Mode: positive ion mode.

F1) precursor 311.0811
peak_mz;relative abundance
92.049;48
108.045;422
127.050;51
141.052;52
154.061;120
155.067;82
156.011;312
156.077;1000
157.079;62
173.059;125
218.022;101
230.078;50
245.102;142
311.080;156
[M+H]+ of C12H14N4O4S, probably Sulfadimethoxine, COc1cc(NS(=O)(=O)c2ccc(N)cc2)nc(OC)n1. Class: Benzene and substituted derivatives. RT 288 s.
Peak assignments: 311.080 precursor | 245.102 C12H13N4O2+ (loss of H2O2S) | 156.077 C6H10N3O2+ from *Nc1cc(OC)nc(OC)n1 | 156.011 C6H6NO2S+ from *S(=O)(=O)c1ccc(N)cc1 | 154.061 C6H8N3O2+ from *Nc1cc(OC)nc(OC)n1 | 127.050 C5H7N2O2+ | 108.045 C6H6NO+ | 92.049 C6H6N+ from *c1ccc(N)cc1
Ranked candidates for C12H14N4O4S [M+H]+: Sulfadimethoxine, COc1cc(NS(=O)(=O)c2ccc(N)cc2)nc(OC)n1 0.78 | sulphamoprine, COc1cc(OC)nc(NS(=O)(=O)c2ccc(N)cc2)n1 0.09 | Sulfadoxine, COc1ncnc(NS(=O)(=O)c2ccc(N)cc2)c1OC 0.05 | not listed 0.08

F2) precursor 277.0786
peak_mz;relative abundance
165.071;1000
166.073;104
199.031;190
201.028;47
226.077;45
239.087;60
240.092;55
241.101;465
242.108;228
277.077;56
[M+H-H2O]+ of C19H15ClO, probably (2-Chlorophenyl)diphenylmethanol, OC(c1ccccc1)(c1ccccc1)c1ccccc1Cl. Class: Triphenyl compounds. RT 351 s.
Peak assignments: 277.077 precursor | 241.101 C19H13+ (loss of HCl) | 199.031 C13H8Cl+ (loss of C6H6) | 165.071 C13H9+
Ranked candidates for C19H15ClO [M+H-H2O]+: (2-Chlorophenyl)diphenylmethanol, OC(c1ccccc1)(c1ccccc1)c1ccccc1Cl 0.76 | not listed 0.24

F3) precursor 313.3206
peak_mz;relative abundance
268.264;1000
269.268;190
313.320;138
Likely N-[3-(dimethylamino)propyl]tetradecanamide, CCCCCCCCCCCCCC(=O)NCCCN(C)C or a close isomer (C19H40N2O, [M+H]+). Class: Fatty Acyls. RT 427 s.
Peak assignments: 313.320 precursor | 268.264 C17H34NO+ (loss of C2H7N)
Ranked candidates for C19H40N2O [M+H]+: N-[3-(dimethylamino)propyl]tetradecanamide, CCCCCCCCCCCCCC(=O)NCCCN(C)C 0.81 | not listed 0.19

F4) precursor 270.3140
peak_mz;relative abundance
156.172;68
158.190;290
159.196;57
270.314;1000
[M]+ of C18H40N, probably Dimethyldioctylammonium, CCCCCCCC[N+](C)(C)CCCCCCCC. Class: Organonitrogen compounds. RT 442 s.
Peak assignments: 270.314 precursor | 158.190 C10H24N+
Ranked candidates for C18H40N [M]+: Dimethyldioctylammonium, CCCCCCCC[N+](C)(C)CCCCCCCC 0.83 | not listed 0.17

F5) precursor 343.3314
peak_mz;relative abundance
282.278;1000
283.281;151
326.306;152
C20H43N2O2+; most likely C20H42N2O2 as [M+H]+. No structure assigned. RT 454 s.
Peak assignments: 326.306 C20H40NO2+ (loss of NH3) | 282.278 C18H36NO+ (loss of C2H7NO)
Ranked candidates for C20H42N2O2 [M+H]+: N-[2-(2-hydroxyethylamino)ethyl]hexadecanamide, CCCCCCCCCCCCCCCC(=O)NCCNCCO 0.30 | CCCCCCCCCCCCCCCC(=O)N(CCN)CCO (in silico) 0.09 | not listed 0.61

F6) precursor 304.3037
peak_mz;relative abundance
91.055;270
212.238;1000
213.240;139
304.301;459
Best ion formula, uncertain: C21H38N+. RT 457 s.
Peak assignments: 304.301 precursor | 212.238 C14H30N+ (loss of C7H8) | 91.055 C7H7+

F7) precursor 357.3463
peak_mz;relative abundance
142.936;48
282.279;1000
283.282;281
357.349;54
Best ion formula, uncertain: C21H45N2O2+. RT 461 s.
Peak assignments: 357.349 precursor | 282.279 C18H36NO+ (loss of C3H9NO)

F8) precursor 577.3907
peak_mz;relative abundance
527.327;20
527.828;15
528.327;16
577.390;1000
Ion formula C28H58NaO10+; adduct and structure open. This ion alone may not settle the call. RT 465 s.

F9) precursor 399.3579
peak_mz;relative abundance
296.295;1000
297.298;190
Likely pendecamaine, CCCCCCCCCCCCCCCC(=O)NCCC[N+](C)(C)CC(=O)[O-] or a close isomer (C23H46N2O3, [M+H]+). Class: Carboxylic acids and derivatives. RT 467 s.
Peak assignments: 296.295 C19H38NO+
Ranked candidates for C23H46N2O3 [M+H]+: pendecamaine, CCCCCCCCCCCCCCCC(=O)NCCC[N+](C)(C)CC(=O)[O-] 0.80 | not listed 0.20

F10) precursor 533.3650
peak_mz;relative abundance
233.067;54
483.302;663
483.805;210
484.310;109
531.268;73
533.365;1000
Best ion formula, uncertain: C26H54NaO9+. This ion alone may not settle the call. RT 468 s.

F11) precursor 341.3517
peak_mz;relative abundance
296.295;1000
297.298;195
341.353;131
Likely N-[3-(dimethylamino)propyl]hexadecanamide, CCCCCCCCCCCCCCCC(=O)NCCCN(C)C or a close isomer (C21H44N2O, [M+H]+). Class: Fatty Acyls. RT 471 s.
Peak assignments: 341.353 precursor | 296.295 C19H38NO+ (loss of C2H7N)
Ranked candidates for C21H44N2O [M+H]+: N-[3-(dimethylamino)propyl]hexadecanamide, CCCCCCCCCCCCCCCC(=O)NCCCN(C)C 0.74 | not listed 0.26

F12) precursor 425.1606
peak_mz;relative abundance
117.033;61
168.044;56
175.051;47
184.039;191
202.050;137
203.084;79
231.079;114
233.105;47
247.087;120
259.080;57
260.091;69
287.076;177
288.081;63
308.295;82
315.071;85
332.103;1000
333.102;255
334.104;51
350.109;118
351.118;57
Tentatively Cc1ccc(C(N)=O)cc1N=Nc1c(O)c(C(=O)Nc2ccccc2)cc2ccccc12 (C25H20N4O3, [M+H]+). Class: Naphthalenes. RT 472 s.
Peak assignments: 332.103 C19H14N3O3+ (loss of C6H7N) | 259.080 C12H11N4O3+ | 247.087 C16H11N2O+ | 203.084 C16H11+ | 202.050 C11H8NO3+ | 184.039 C11H6NO2+ | 175.051 C9H7N2O2+ | 168.044 C11H6NO+ | 117.033 C8H5O+
Ranked candidates for C25H20N4O3 [M+H]+: Cc1ccc(C(N)=O)cc1N=Nc1c(O)c(C(=O)Nc2ccccc2)cc2ccccc12 0.69 | not listed 0.31

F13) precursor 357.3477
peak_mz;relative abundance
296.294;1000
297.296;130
C21H45N2O2+; most likely C21H44N2O2 as [M+H]+. No structure assigned. RT 472 s.
Peak assignments: 296.294 C19H38NO+ (loss of C2H7NO)
Ranked candidates for C21H44N2O2 [M+H]+: 3-(hexadecanoylamino)-N,N-dimethylpropan-1-amine oxide, CCCCCCCCCCCCCCCC(=O)NCCC[N+](C)(C)[O-] 0.49 | N-[3-(2-hydroxyethylamino)propyl]hexadecanamide, CCCCCCCCCCCCCCCC(=O)NCCCNCCO 0.04 | N-[2-(2-hydroxyethylamino)ethyl]heptadecanamide, CCCCCCCCCCCCCCCCC(=O)NCCNCCO 0.03 | not listed 0.44

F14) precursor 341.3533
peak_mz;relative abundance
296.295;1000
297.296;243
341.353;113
C21H45N2O+; most likely C21H44N2O as [M+H]+. No structure assigned. Class: Fatty Acyls. RT 473 s.
Peak assignments: 341.353 precursor | 296.295 C19H38NO+ (loss of C2H7N)
Ranked candidates for C21H44N2O [M+H]+: N-[3-(dimethylamino)propyl]hexadecanamide, CCCCCCCCCCCCCCCC(=O)NCCCN(C)C 0.42 | N-[2-(dimethylamino)ethyl]-N-methylhexadecanamide, CCCCCCCCCCCCCCCC(=O)N(C)CCN(C)C 0.05 | N-[2-(dimethylamino)ethyl]heptadecanamide, CCCCCCCCCCCCCCCCC(=O)NCCN(C)C 0.04 | not listed 0.49

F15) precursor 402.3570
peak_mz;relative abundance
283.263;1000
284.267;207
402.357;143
Likely 2-hexadecanoyloxyethyl-bis(2-hydroxyethyl)-methylazanium, CCCCCCCCCCCCCCCC(=O)OCC[N+](C)(CCO)CCO or a close isomer (C23H48NO4, [M]+). RT 489 s.
Peak assignments: 402.357 precursor | 283.263 C18H35O2+
Ranked candidates: 2-hexadecanoyloxyethyl-bis(2-hydroxyethyl)-methylazanium, CCCCCCCCCCCCCCCC(=O)OCC[N+](C)(CCO)CCO as [M]+ 0.70 | 2-[2-[2-(methylamino)ethoxy]ethoxy]ethyl hexadecanoate, CCCCCCCCCCCCCCCC(=O)OCCOCCOCCNC as [M+H]+ 0.05 | not listed 0.25

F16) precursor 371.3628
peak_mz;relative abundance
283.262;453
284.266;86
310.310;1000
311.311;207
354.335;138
C22H47N2O2+; most likely C22H46N2O2 as [M+H]+. No structure assigned. RT 499 s.
Peak assignments: 354.335 C22H44NO2+ (loss of NH3) | 310.310 C20H40NO+ (loss of C2H7NO) | 283.262 C18H35O2+ (loss of C4H12N2)
Ranked candidates for C22H46N2O2 [M+H]+: N-[2-(2-hydroxyethylamino)ethyl]octadecanamide, CCCCCCCCCCCCCCCCCC(=O)NCCNCCO 0.30 | N-(2-aminoethyl)-N-(2-hydroxyethyl)octadecanamide, CCCCCCCCCCCCCCCCCC(=O)N(CCN)CCO 0.03 | not listed 0.67

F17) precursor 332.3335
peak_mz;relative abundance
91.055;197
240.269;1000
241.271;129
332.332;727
Tentatively dodecyl-[(4-ethylphenyl)methyl]-dimethylazanium, CCCCCCCCCCCC[N+](C)(C)Cc1ccc(CC)cc1 or a related isomer (C23H42N, [M]+). This scan alone may not settle the call. RT 500 s.
Peak assignments: 332.332 precursor | 240.269 C16H34N+ (loss of C7H8) | 91.055 C7H7+
Ranked candidates for C23H42N [M]+: dodecyl-[(4-ethylphenyl)methyl]-dimethylazanium, CCCCCCCCCCCC[N+](C)(C)Cc1ccc(CC)cc1 0.54 | not listed 0.46

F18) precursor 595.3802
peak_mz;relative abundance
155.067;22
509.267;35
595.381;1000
Best ion formula, uncertain: C33H55O9+. This scan alone may not settle the call. RT 504 s.

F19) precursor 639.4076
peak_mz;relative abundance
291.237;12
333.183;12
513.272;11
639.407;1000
Best ion formula, uncertain: C35H59O10+. This scan alone may not settle the call. RT 505 s.
Peak assignments: 639.407 precursor | 513.272 C26H41O10+ | 333.183 C23H25O2+
Ranked candidates for C35H58O10 [M+H]+: CCCCCCC1C(=O)OC(C)C(O)C=CC=CC=CC=CC=C(C)C(O)CC(O)CC(O)CC(O)CC(O)CC(O)CC1O 0.15 | not listed 0.85

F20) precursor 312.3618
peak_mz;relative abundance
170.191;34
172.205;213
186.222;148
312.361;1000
C21H46N+; most likely C21H45N as [M+H]+. No structure assigned. Class: Organonitrogen compounds. RT 507 s.
Peak assignments: 312.361 precursor | 186.222 C12H28N+ | 172.205 C11H26N+ | 170.191 C11H24N+
Ranked candidates for C21H46N [M]+: decyl-dimethyl-(7-methyloctyl)azanium, CCCCCCCCCC[N+](C)(C)CCCCCCC(C)C 0.16 | dimethyl-(8-methylnonyl)-nonylazanium, CCCCCCCCC[N+](C)(C)CCCCCCCC(C)C 0.03 | decyl-dimethyl-nonylazanium, CCCCCCCCCC[N+](C)(C)CCCCCCCCC 0.03 | not listed 0.78

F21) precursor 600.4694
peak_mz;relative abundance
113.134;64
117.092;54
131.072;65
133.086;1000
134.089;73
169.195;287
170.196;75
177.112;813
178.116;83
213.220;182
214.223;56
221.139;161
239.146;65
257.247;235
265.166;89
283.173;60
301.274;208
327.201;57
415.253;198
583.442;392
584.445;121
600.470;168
Tentatively Polidocanol, CCCCCCCCCCCCOCCOCCOCCOCCOCCOCCOCCOCCOCCO or a related isomer (C30H62O10, [M+NH4]+). Class: Organooxygen compounds. RT 518 s.
Peak assignments: 600.470 precursor | 583.442 C30H63O10+ (loss of NH3) | 415.253 C18H39O10+ | 327.201 C14H31O8+ | 301.274 C18H37O3+ | 283.173 C12H27O7+ | 265.166 C12H25O6+ | 257.247 C16H33O2+ | 239.146 C10H23O6+ | 213.220 C14H29O+ | 169.195 C12H25+ | 117.092 C6H13O2+ | 113.134 C8H17+
Ranked candidates for C30H62O10 [M+NH4]+: Polidocanol, CCCCCCCCCCCCOCCOCCOCCOCCOCCOCCOCCOCCOCCO 0.58 | not listed 0.42

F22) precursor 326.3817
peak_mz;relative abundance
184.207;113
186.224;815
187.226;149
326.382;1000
Best ion formula, uncertain: C22H48N+. This scan alone may not settle the call. RT 519 s.

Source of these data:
Species named by the depositors: Homo sapiens
Mass spectrometer: maXis
Preparation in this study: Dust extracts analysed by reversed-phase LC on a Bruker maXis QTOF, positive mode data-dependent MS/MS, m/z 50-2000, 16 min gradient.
Material: child mattress dust
Health: no asthma
Data set: Mattress Dust
